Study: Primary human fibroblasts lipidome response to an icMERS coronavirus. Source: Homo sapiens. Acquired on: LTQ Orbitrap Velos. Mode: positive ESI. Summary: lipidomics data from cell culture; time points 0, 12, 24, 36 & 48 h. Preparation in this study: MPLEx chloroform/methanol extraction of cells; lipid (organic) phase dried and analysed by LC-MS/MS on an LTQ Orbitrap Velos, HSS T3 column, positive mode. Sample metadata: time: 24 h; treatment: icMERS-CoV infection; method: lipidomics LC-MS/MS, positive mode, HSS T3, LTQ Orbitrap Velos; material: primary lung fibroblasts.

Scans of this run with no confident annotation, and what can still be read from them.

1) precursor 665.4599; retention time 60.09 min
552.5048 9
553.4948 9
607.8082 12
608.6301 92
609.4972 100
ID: Ion formula probably C42H64O4P+. What was isolated is the M+2 isotope of that ion.

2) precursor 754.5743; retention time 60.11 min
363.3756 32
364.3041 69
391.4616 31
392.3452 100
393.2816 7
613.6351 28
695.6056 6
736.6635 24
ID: Ion formula probably C43H81NO7P+. This scan alone may not settle the call.

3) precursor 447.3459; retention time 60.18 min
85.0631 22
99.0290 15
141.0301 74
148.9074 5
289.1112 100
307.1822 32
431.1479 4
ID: Ion formula probably C28H47O4+. This scan alone may not settle the call. Some main peaks are unassigned, so the spectrum may be mixed.

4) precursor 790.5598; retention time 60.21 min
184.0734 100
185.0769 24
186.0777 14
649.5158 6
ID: A weak lead: PS 36:1, C42H80NO10P, [M+H]+. The call may need more than this one scan. (p = 0.52).
Annotated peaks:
- 184.0734: C5H15NO4P+
- 649.5158: C36H74O7P+

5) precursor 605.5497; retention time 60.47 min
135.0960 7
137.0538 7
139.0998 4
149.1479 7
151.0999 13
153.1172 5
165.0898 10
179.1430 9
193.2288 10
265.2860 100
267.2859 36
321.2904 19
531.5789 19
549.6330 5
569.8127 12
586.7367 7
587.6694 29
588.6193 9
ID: Composition C39H73O4+; not identified further. This scan alone may not settle the call.

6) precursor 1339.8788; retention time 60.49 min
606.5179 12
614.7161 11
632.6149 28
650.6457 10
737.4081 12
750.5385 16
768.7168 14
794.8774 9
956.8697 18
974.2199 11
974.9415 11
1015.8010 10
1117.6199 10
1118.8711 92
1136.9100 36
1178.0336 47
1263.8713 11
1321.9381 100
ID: Ion formula probably C68H127N2O23+. Another ion of the same compound would help confirm this. Some main peaks are unassigned, so the spectrum may be mixed.

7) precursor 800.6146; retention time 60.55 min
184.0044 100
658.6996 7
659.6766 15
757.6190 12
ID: Ion formula probably C45H87NO8P+. This scan alone may not settle the call.

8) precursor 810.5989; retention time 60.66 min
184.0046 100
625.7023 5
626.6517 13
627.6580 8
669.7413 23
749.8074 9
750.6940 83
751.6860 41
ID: Ion formula probably C46H85NO8P+. This scan alone may not settle the call. Some main peaks are unassigned, so the spectrum may be mixed.
